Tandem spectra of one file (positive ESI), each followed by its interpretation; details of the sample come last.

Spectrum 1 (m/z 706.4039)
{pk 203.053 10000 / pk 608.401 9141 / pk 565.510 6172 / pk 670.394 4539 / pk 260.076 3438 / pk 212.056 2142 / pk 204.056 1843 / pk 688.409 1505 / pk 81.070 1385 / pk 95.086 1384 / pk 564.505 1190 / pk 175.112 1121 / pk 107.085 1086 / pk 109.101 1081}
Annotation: Small ions: 109.101 C8H13+, 107.085 C8H11+, 95.086 C7H11+, 81.070 C6H9+. No formula scored well. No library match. Retention time: 17.1 min.

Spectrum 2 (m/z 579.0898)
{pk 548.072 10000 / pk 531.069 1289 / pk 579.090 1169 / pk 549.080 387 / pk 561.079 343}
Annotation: Tentative composition C30H20NaO11+. Retention time: 16.5 min.
Annotated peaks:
579.090 C30H20NaO11+ precursor
548.072 C29H17NaO10+•
531.069 C29H16NaO9+ loss of CH4O2

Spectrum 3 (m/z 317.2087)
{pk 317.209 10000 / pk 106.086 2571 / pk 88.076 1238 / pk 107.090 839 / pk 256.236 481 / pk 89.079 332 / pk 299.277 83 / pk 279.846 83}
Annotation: Ion formula C18H30NaO3+; adduct and structure open. Another ion of the same compound would help confirm this. Retention time: 16.5 min.

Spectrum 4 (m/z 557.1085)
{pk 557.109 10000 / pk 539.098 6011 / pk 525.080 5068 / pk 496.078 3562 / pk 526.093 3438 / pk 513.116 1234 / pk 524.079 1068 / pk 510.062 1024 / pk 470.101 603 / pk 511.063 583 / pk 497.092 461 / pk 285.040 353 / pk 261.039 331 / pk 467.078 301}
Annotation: Likely formula C30H20O11 ([M+H]+, ion C30H21O11+). Retention time: 18.5 min.
Annotated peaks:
557.109 C30H21O11+ precursor
539.098 C30H19O10+ loss of H2O
525.080 C29H17O10+ loss of CH4O
513.116 C29H21O9+ loss of CO2
496.078 C28H16O9+•
470.101 C27H18O8+•
467.078 C27H15O8+ loss of C3H6O3
285.040 C15H9O6+
261.039 C13H9O6+

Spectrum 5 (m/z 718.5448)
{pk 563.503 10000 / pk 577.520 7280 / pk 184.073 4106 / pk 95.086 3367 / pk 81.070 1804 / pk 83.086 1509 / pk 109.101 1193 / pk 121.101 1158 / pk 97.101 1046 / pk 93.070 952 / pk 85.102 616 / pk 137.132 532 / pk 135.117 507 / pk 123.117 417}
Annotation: Small ions: 137.132 C10H17+, 135.117 C10H15+, 121.101 C9H13+, 109.101 C8H13+, 97.101 C7H13+, 95.086 C7H11+, 93.070 C7H9+, 85.102 C6H13+, 83.086 C6H11+, 81.070 C6H9+. No formula scored well. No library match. Retention time: 18.1 min.

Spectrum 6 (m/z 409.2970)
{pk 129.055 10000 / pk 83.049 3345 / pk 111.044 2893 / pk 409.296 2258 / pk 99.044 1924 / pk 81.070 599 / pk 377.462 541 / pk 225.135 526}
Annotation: Tentative composition C24H41O5+. Another ion of the same compound would help confirm this. Retention time: 16.9 min.
Annotated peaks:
409.296 C24H41O5+ precursor
129.055 C6H9O3+
111.044 C6H7O2+
99.044 C5H7O2+
83.049 C5H7O+
81.070 C6H9+

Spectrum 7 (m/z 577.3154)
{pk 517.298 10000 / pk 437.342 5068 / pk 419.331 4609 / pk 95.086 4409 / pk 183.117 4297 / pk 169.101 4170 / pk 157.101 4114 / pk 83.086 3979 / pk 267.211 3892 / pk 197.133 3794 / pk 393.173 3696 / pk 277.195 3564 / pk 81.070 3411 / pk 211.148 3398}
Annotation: Small ions: 169.101 C13H13+, 157.101 C12H13+, 95.086 C7H11+, 83.086 C6H11+, 81.070 C6H9+. Ranked ion formulas (unconfirmed): C30H50NaO7S+, score 0.12. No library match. Retention time: 17.9 min.

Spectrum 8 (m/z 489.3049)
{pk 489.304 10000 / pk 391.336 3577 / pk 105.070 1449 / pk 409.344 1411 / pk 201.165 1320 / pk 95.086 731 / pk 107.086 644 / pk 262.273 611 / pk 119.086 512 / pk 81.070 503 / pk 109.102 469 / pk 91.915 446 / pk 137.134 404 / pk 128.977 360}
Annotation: Small ions: 119.086 C9H11+, 107.086 C8H11+, 105.070 C8H9+, 95.086 C7H11+, 81.070 C6H9+. No formula scored well. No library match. Retention time: 16.5 min.

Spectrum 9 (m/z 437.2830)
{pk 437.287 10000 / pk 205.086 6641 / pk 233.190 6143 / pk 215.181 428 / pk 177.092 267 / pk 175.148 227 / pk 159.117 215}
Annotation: Ranked ion formulas (unconfirmed): C25H42O4P+, score 0.75; C24H41N2O3S+, score 0.15. Top candidate: [M+H]+ of C25H41O4P. Assuming C25H42O4P+: peaks explained: 233.190 C16H25O+, 215.181 C16H23+. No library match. Retention time: 17.2 min.

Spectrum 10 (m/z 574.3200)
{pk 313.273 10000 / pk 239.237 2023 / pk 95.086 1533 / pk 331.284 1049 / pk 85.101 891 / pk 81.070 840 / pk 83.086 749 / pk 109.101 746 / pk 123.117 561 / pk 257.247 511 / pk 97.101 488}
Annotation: Small ions: 123.117 C9H15+, 109.101 C8H13+, 95.086 C7H11+, 85.101 C6H13+, 83.086 C6H11+, 81.070 C6H9+. Ranked ion formulas (unconfirmed): C26H49NNaO11+, score 0.24; C28H48NO11+, score 0.09. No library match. Retention time: 16.5 min.

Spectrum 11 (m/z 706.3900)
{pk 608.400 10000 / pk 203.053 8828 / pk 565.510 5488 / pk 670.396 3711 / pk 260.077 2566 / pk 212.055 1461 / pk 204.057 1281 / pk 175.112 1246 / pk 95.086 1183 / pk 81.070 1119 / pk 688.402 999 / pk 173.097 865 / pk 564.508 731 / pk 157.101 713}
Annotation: Small ions: 157.101 C12H13+, 95.086 C7H11+, 81.070 C6H9+. No formula scored well. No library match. Retention time: 17.1 min.

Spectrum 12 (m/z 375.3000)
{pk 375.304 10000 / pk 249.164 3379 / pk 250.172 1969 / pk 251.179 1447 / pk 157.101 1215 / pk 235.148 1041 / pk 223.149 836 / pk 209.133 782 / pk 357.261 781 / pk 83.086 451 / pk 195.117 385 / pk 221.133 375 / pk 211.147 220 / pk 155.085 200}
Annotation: Small ions: 157.101 C12H13+, 155.085 C12H11+, 83.086 C6H11+. No formula scored well. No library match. Retention time: 17.3 min.

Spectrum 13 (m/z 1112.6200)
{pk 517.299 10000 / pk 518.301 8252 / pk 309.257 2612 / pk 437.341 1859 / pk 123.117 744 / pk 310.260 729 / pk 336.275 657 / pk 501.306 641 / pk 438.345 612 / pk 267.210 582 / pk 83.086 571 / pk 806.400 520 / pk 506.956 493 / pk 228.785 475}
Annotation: Small ions: 123.117 C9H15+, 83.086 C6H11+. No formula scored well. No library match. Retention time: 18.3 min.

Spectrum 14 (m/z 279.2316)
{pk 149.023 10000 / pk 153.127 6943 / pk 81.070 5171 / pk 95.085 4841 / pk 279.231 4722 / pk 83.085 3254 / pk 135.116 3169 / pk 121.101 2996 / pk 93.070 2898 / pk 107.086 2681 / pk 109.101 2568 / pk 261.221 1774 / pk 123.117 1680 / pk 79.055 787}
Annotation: Ion formula C18H31O2+; adduct and structure open. Likely class: Fatty Acyls. Retention time: 17.5 min.
Annotated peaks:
279.231 C18H31O2+ precursor
261.221 C18H29O+ loss of H2O
153.127 C10H17O+
135.116 C10H15+
123.117 C9H15+
121.101 C9H13+
109.101 C8H13+
107.086 C8H11+
95.085 C7H11+
93.070 C7H9+
83.085 C6H11+
81.070 C6H9+
79.055 C6H7+

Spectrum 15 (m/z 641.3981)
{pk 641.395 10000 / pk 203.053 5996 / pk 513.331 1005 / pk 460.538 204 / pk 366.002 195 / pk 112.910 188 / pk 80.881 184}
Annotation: Ranked ion formulas (unconfirmed): C31H58N2NaO10+, score 0.15. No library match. Retention time: 17.0 min.

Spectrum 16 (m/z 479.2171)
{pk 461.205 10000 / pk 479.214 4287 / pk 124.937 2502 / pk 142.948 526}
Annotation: Ranked ion formulas (unconfirmed): C19H35N4O8S+, score 0.11. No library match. Retention time: 16.8 min.

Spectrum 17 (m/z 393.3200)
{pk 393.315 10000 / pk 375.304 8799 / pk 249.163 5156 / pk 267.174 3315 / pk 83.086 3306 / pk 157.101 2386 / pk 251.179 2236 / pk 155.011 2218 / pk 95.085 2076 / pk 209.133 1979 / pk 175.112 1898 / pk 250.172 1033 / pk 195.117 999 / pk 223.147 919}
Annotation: Small ions: 157.101 C12H13+, 95.085 C7H11+, 83.086 C6H11+. No formula scored well. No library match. Retention time: 17.3 min.

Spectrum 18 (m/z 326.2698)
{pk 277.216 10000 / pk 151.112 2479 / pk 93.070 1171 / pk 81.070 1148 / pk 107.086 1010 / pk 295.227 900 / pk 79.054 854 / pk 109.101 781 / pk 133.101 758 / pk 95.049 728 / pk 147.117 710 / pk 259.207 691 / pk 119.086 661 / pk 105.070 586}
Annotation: Tentatively the lipid FA 18:3;O methyl ester (C19H32O3, [M+NH4]+). Retention time: 17.0 min.
Annotated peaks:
295.227 C18H31O3+ loss of CH5N
277.216 C18H29O2+ loss of CH7NO
259.207 C18H27O+ loss of CH9NO2
151.112 C10H15O+
147.117 C11H15+
133.101 C10H13+
119.086 C9H11+
109.101 C8H13+
107.086 C8H11+
105.070 C8H9+
95.049 C6H7O+
93.070 C7H9+
81.070 C6H9+
79.054 C6H7+

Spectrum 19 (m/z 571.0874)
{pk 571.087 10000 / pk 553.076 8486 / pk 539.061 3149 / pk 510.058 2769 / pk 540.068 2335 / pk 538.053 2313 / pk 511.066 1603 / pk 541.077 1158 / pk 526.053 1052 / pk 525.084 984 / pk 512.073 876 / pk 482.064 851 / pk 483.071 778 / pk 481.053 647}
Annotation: Likely formula C30H18O12 ([M+H]+, ion C30H19O12+). Retention time: 16.8 min.
Annotated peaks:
571.087 C30H19O12+ precursor
553.076 C30H17O11+ loss of H2O
541.077 C29H17O11+ loss of CH2O
540.068 C29H16O11+•
539.061 C29H15O11+ loss of CH4O
525.084 C29H17O10+ loss of CH2O2
512.073 C28H16O10+•
511.066 C28H15O10+ loss of C2H4O2
483.071 C27H15O9+ loss of C3H4O3
482.064 C27H14O9+•
Candidates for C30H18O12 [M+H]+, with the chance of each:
3,4,3',4'-Bisdehydroxanthomegnin, COC1=C(C2=C(OC)C(=O)c3cc4cc(C)oc(=O)c4c(O)c3C2=O)C(=O)c2c(cc3cc(C)oc(=O)c3c2O)C1=O, p=0.08
1,1'-bislunatin, COc1cc(O)c2c(c1)C(=O)c1c(c(O)cc(O)c1-c1c(O)cc(O)c3c1C(=O)c1cc(OC)cc(O)c1C3=O)C2=O, p=0.07
something else, p=0.85

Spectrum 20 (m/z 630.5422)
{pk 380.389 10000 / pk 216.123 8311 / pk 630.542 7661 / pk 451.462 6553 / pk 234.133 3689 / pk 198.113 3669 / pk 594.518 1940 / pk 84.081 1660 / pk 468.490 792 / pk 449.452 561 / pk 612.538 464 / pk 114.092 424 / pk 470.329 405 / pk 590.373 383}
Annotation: Small ions: 84.081 C5H10N+. Ranked ion formulas (unconfirmed): C35H72N3O6+, score 0.14. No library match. Retention time: 16.8 min.

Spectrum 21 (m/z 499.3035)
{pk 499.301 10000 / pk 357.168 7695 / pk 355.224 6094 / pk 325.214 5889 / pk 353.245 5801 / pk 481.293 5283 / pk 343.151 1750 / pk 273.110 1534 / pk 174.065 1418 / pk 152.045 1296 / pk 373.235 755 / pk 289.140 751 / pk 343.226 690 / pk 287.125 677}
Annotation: Likely formula C28H44O6 ([M+Na]+, ion C28H44NaO6+). Retention time: 17.9 min.
Annotated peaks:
499.301 C28H44NaO6+ precursor
481.293 C28H42NaO5+ loss of H2O
373.235 C21H34NaO4+
357.168 C19H26NaO5+
355.224 C21H32NaO3+
353.245 C22H34NaO2+
343.151 C18H24NaO5+
325.214 C20H30NaO2+
289.140 C15H22NaO4+
287.125 C15H20NaO4+
273.110 C14H18NaO4+
174.065 C9H11NaO2+•

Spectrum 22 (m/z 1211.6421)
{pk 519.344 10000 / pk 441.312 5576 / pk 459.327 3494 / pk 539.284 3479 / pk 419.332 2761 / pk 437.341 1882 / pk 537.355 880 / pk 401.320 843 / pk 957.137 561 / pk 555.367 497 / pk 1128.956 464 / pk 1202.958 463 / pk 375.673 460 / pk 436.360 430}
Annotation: Tentative composition C64H100NaO16S2+. Another ion of the same compound would help confirm this. Retention time: 18.2 min.
Annotated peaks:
519.344 C32H48NaO4+
441.312 C30H42NaO+

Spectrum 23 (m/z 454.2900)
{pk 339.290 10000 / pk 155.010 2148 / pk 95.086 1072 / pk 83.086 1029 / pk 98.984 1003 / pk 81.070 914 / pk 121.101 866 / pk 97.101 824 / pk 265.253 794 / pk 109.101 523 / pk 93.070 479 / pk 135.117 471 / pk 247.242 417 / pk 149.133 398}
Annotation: Ion formula C21H45NO7P+; adduct and structure open. Retention time: 17.3 min.

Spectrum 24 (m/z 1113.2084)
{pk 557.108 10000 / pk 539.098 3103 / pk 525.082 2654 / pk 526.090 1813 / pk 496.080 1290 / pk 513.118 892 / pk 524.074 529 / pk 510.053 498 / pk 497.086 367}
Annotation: Tentative composition C60H41O22+. Much of the strong signal is not assigned to this ion. Retention time: 16.5 min.

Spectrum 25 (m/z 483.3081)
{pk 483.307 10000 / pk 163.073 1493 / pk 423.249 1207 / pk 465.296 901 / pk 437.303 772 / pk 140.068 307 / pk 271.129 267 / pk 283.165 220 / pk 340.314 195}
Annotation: Likely formula C28H44O5 ([M+Na]+, ion C28H44NaO5+). Retention time: 17.7 min.
Annotated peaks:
483.307 C28H44NaO5+ precursor
465.296 C28H42NaO4+ loss of H2O
437.303 C27H42NaO3+ loss of CH2O2
423.249 C25H36NaO4+ loss of C3H8O
340.314 C25H40+•
271.129 C15H20NaO3+
163.073 C8H12NaO2+

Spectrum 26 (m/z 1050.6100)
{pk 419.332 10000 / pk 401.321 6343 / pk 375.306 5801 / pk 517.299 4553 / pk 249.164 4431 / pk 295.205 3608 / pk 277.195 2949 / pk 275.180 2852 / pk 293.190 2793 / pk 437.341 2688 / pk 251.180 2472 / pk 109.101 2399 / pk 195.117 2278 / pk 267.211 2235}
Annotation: Small ions: 109.101 C8H13+. No formula scored well. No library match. Retention time: 18.1 min.

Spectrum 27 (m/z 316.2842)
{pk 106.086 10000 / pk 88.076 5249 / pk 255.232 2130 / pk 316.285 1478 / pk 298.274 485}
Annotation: [M+H]+ of C18H37NO3; probably N,N-bis(2-hydroxyethyl)tetradecanamide, CCCCCCCCCCCCCC(=O)N(CCO)CCO or a near isomer. Likely class: Fatty Acyls. Retention time: 16.5 min.
Annotated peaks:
316.285 C18H38NO3+ precursor
298.274 C18H36NO2+ loss of H2O
255.232 C16H31O2+ loss of C2H7NO
106.086 C4H12NO2+
88.076 C4H10NO+
Candidates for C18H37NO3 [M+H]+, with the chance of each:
N,N-bis(2-hydroxyethyl)tetradecanamide, CCCCCCCCCCCCCC(=O)N(CCO)CCO, p=0.73
something else, p=0.27

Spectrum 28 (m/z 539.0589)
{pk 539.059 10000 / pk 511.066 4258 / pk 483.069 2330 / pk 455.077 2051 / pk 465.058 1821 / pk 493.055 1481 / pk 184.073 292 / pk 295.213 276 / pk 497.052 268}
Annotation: Losses from the precursor: CH2O2 to 493.055, C2H2O3 to 465.058. Ranked ion formulas (unconfirmed): C27H16NaO11+, score 0.47. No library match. Retention time: 18.4 min.

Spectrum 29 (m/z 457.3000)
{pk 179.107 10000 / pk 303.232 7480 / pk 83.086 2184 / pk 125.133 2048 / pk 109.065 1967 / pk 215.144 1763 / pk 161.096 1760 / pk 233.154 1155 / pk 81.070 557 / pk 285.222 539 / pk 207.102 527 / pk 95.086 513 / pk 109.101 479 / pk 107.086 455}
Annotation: Small ions: 125.133 C9H17+, 109.065 C7H9O+, 95.086 C7H11+, 83.086 C6H11+, 81.070 C6H9+. No formula scored well. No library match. Retention time: 18.2 min.

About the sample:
Organism: Fusarium culmorum
Instrument: Q-Exactive
Study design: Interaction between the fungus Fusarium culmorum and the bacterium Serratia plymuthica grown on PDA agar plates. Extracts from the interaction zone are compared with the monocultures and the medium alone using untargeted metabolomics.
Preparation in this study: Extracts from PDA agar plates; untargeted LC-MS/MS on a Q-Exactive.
Sample: treatment: monoculture; medium: PDA agar
Study: Fusarium - Serratia Interaction
Keywords: Fusarium, Serratia, Microbial Interaction, Non-targted Metabolomics
